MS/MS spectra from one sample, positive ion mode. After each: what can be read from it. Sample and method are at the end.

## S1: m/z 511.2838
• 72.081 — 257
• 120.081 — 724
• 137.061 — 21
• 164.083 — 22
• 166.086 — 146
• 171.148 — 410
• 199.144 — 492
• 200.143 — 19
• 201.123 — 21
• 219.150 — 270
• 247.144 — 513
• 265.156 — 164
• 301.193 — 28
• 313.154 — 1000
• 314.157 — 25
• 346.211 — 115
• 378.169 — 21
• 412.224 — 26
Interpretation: Fragments with one fitting formula: 120.081 C8H10N+, 72.081 C4H10N+. Commonly read as 120.081 (phenylalanine immonium), though other structures fit. Elutes at 306 s.

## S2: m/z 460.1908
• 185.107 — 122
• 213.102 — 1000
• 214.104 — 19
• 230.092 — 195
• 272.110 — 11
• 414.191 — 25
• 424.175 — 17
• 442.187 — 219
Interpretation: Formula candidates: C19H30N3O10+, score 0.13. Elutes at 308 s.

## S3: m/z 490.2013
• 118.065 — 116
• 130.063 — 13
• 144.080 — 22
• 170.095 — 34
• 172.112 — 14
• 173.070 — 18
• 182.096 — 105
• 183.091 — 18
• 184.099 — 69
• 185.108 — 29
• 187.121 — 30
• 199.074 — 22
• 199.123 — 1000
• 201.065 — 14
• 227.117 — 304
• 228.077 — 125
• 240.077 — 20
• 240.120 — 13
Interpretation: Fragments with one fitting formula: 118.065 C8H8N+. Formula candidates: C20H32N3O11+, score 0.12. Elutes at 309 s.

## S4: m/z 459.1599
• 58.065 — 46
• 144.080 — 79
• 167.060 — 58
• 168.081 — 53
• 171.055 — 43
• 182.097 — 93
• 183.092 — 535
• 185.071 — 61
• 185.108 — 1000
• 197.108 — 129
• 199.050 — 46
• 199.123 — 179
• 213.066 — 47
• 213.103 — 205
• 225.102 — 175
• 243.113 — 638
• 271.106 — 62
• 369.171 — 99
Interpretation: Fragments with one fitting formula: 144.080 C10H10N+. Formula candidates: C19H27N2O11+, score 0.44. Elutes at 310 s.

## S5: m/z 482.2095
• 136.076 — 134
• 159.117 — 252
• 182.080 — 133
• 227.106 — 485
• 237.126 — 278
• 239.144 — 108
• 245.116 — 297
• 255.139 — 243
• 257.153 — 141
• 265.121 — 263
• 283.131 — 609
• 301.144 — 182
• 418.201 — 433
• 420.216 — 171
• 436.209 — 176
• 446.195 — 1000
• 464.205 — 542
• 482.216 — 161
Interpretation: Fragments with one fitting formula: 159.117 C12H15+. Elutes at 311 s.

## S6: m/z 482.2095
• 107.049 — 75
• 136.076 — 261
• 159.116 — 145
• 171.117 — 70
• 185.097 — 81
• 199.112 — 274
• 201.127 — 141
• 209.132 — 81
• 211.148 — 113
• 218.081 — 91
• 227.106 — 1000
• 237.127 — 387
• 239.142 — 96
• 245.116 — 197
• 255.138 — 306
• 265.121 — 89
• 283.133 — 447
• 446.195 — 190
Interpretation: Fragments with one fitting formula: 171.117 C13H15+, 159.116 C12H15+, 136.076 C8H10NO+. Commonly read as 136.076 (tyrosine immonium), though other structures fit. Formula candidates: C26H32N3O4S+, score 0.12. Elutes at 311 s.

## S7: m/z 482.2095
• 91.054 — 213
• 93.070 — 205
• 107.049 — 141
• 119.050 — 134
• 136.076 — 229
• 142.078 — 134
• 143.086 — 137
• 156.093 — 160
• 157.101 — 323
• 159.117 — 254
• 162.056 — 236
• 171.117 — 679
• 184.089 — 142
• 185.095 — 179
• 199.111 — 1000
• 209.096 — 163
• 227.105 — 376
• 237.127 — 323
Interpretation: Fragments with one fitting formula: 171.117 C13H15+, 159.117 C12H15+, 157.101 C12H13+, 143.086 C11H11+, 93.070 C7H9+, 91.054 C7H7+. Commonly read as 91.054 (benzyl or tropylium), though other structures fit. Formula candidates: C34H28NO2+, score 0.21. Elutes at 311 s.

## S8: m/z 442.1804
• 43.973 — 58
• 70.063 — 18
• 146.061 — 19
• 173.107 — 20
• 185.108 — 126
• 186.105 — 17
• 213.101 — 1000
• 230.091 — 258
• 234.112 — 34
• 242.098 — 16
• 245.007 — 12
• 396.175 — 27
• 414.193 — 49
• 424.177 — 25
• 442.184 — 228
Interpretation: Formula candidates: C19H28N3O9+, score 0.70; C23H28N3O4S+, score 0.14. The first would be C19H27N3O9 as [M+H]+. Under C19H28N3O9+: peaks explained: 230.091 C12H12N3O2+, 213.101 C13H13N2O+, 185.108 C12H13N2+. Elutes at 312 s.

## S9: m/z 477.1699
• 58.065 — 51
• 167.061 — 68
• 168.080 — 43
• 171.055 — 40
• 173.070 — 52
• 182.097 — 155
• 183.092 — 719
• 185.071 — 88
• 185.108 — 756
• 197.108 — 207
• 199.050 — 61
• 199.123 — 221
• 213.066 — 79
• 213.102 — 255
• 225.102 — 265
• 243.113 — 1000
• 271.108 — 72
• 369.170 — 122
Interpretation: Fragments with one fitting formula: 58.065 C3H8N+. Formula candidates: C19H29N2O12+, score 0.34. Elutes at 313 s.

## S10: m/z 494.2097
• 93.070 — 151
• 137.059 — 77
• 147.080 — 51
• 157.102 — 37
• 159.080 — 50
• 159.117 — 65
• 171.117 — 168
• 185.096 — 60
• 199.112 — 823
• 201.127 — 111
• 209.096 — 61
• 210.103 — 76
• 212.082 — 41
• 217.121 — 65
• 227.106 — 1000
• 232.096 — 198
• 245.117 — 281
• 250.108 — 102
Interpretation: Fragments with one fitting formula: 171.117 C13H15+, 159.117 C12H15+, 93.070 C7H9+. Elutes at 313 s.

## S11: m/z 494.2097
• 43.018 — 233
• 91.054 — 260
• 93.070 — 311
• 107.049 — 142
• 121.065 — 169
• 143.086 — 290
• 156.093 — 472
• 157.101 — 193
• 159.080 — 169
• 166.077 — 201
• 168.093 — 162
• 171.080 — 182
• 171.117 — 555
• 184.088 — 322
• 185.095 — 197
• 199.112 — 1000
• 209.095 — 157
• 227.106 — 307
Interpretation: Fragments with one fitting formula: 171.117 C13H15+, 157.101 C12H13+, 143.086 C11H11+, 93.070 C7H9+, 91.054 C7H7+, 43.018 C2H3O+. Commonly read as 91.054 (benzyl or tropylium), though other structures fit. Elutes at 313 s.

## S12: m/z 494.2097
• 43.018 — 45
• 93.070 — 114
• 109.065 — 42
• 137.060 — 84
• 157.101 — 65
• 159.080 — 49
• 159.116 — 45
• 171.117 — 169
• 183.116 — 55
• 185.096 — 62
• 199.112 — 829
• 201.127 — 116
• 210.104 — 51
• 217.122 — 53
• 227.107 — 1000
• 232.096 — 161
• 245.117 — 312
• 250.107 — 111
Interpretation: Fragments with one fitting formula: 171.117 C13H15+, 157.101 C12H13+, 93.070 C7H9+. Elutes at 314 s.

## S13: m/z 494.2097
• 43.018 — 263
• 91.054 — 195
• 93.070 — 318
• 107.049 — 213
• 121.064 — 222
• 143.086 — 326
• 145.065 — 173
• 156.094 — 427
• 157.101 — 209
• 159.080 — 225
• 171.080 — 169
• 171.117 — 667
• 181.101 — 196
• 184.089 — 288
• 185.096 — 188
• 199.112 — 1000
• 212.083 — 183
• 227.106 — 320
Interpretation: Fragments with one fitting formula: 171.117 C13H15+, 157.101 C12H13+, 143.086 C11H11+, 107.049 C7H7O+, 93.070 C7H9+, 91.054 C7H7+, 43.018 C2H3O+. Commonly read as 91.054 (benzyl or tropylium), though other structures fit. Elutes at 314 s.

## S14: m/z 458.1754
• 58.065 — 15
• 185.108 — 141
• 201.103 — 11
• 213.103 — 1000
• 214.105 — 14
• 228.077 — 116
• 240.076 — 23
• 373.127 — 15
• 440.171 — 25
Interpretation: Formula candidates: C19H28N3O10+, score 0.28; C15H34NNaO11P+, score 0.12. Elutes at 314 s.

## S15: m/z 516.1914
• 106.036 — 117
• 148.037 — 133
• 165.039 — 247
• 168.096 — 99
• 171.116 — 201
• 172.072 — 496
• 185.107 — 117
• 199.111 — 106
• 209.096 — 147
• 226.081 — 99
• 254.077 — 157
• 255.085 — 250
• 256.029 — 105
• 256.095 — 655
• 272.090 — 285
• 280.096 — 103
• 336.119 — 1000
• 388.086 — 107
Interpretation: Fragments with one fitting formula: 171.116 C13H15+. Elutes at 315 s.

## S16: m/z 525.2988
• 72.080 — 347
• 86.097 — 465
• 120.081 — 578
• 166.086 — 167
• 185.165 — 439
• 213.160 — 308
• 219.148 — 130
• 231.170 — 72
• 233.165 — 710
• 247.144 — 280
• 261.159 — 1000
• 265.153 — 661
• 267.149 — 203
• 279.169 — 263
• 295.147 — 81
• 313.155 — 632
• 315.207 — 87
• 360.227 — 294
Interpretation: Fragments with one fitting formula: 120.081 C8H10N+, 86.097 C5H12N+, 72.080 C4H10N+. Commonly read as 120.081 (phenylalanine immonium), 86.097 (leucine or isoleucine immonium), though other structures fit. Formula candidates: C27H45N2O6S+, score 0.22. Elutes at 315 s.

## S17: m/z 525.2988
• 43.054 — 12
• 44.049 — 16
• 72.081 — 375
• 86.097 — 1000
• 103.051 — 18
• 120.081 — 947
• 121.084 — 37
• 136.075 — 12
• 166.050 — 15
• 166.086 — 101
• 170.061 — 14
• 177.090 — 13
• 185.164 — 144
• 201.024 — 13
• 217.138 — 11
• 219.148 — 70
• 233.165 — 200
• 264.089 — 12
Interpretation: Fragments with one fitting formula: 120.081 C8H10N+, 86.097 C5H12N+, 72.081 C4H10N+. Commonly read as 120.081 (phenylalanine immonium), 86.097 (leucine or isoleucine immonium), though other structures fit. Formula candidates: C27H45N2O6S+, score 0.23. Elutes at 316 s.

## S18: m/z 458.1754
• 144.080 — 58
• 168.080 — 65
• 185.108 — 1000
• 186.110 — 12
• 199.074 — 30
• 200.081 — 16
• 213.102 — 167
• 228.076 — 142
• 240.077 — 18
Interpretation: Fragments with one fitting formula: 144.080 C10H10N+. Formula candidates: C19H28N3O10+, score 0.30; C15H34NNaO11P+, score 0.10. Elutes at 316 s.

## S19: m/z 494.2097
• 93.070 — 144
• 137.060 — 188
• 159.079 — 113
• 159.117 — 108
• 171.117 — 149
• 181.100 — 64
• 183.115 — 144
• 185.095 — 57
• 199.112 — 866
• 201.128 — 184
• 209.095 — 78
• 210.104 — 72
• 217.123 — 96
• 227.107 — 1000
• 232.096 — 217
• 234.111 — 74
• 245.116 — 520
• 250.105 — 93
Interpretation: Fragments with one fitting formula: 171.117 C13H15+, 159.117 C12H15+, 93.070 C7H9+. Elutes at 316 s.

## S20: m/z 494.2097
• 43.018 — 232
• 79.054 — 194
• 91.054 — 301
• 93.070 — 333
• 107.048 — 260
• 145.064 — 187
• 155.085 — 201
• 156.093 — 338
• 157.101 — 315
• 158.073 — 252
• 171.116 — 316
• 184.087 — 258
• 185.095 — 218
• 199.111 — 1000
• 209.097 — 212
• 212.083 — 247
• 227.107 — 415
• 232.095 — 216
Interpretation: Fragments with one fitting formula: 171.116 C13H15+, 157.101 C12H13+, 155.085 C12H11+, 93.070 C7H9+, 91.054 C7H7+, 79.054 C6H7+, 43.018 C2H3O+. Commonly read as 91.054 (benzyl or tropylium), though other structures fit. Elutes at 316 s.

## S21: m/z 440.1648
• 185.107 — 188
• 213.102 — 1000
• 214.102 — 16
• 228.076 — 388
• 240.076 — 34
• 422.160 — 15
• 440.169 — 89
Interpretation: Formula candidates: C19H26N3O9+, score 0.37. Elutes at 317 s.

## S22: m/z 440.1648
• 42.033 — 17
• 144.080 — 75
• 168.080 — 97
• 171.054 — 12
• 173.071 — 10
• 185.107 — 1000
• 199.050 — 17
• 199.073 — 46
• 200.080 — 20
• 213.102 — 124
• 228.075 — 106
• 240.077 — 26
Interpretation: Fragments with one fitting formula: 144.080 C10H10N+. Formula candidates: C19H26N3O9+, score 0.34; C15H32NNaO10P+, score 0.11. Elutes at 317 s.

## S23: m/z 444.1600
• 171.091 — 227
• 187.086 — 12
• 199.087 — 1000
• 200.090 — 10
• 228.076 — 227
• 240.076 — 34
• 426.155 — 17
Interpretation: Formula candidates: C18H26N3O10+, score 0.41. Elutes at 317 s.

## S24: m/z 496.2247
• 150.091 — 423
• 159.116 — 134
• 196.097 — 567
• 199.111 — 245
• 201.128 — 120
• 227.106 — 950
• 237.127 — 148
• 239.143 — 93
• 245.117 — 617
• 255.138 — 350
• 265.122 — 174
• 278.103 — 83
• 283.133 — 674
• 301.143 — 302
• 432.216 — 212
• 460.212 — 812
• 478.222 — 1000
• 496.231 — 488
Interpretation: Fragments with one fitting formula: 159.116 C12H15+. Elutes at 318 s.

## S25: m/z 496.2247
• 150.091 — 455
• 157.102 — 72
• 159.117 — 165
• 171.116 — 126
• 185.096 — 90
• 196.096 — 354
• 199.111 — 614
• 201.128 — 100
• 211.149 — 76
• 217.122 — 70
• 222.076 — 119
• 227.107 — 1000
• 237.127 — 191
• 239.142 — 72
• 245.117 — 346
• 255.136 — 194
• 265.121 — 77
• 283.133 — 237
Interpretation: Fragments with one fitting formula: 171.116 C13H15+, 159.117 C12H15+, 157.102 C12H13+. Elutes at 318 s.

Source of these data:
Species: Penicillium atrosanguineum
Acquired on: 6545 Q-TOF LC/MS
Preparation in this study: Fungal culture extracts analysed by LC-MS on an Agilent 6545 Q-TOF.
Study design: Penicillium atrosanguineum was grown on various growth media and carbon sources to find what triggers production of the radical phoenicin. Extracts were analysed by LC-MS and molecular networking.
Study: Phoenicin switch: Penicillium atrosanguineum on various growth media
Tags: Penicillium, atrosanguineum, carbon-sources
